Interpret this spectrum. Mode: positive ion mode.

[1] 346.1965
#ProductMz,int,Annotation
86.0960,745,C5H12N+
88.0397,226,C3H6NO2+
110.0233,133,C5H4NO2+
110.0714,744,C5H8N3+
113.1062,156,C6H13N2+
118.0858,163,C5H12NO2+
120.0803,195,C8H10N+
129.1023,397,C6H13N2O+
132.1029,700,C6H14NO2+
136.0769,236,C8H10NO+
141.1022,821,C7H13N2O+
142.0870,188,C7H12NO2+
143.1180,770,C7H15N2O+
147.1151,141,C11H15+
155.1182,225,C8H15N2O+
156.0775,519,C6H10N3O2+
166.0862,246,C9H12NO2+
167.0857,156,C13H11+
169.0971,522,C8H13N2O2+
175.1127,179,C12H15O+
183.1138,376,C9H15N2O2+
183.1498,192,C10H19N2O+
184.1087,136,C8H14N3O2+
187.1073,1000,C8H15N2O3+
200.1396,208,C9H18N3O2+
201.1231,864,C9H17N2O3+
212.0924,374,C10H14NO4+
215.1000,266,
223.1528,218,C10H23O5+
226.1163,146,
229.1176,152,C10H17N2O4+
229.1493,232,
244.1282,155,C10H18N3O4+
247.1289,375,C10H19N2O5+ (C5H9NO lost)
251.1491,145,C11H23O6+ (C4H5N3 lost)
272.1339,173,
Call: C15H28N3O6+; most likely C15H27N3O6 as [M+H]+. No structure assigned. A better scan would help confirm this. Estimated probability 0.91. Elutes at 168 s.

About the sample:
Source given for the study: environmental samples
Acquired on: maXis
Preparation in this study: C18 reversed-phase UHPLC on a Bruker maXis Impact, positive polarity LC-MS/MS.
Study design: Bacteria isolated from several cave sites were profiled by untargeted LC-MS/MS metabolomics. Samples were run on multi-well plates together with blank and wash runs.
Material: bacterial isolate
Setting: cave
Dataset: Cave Bacteria Metabolic Profiling
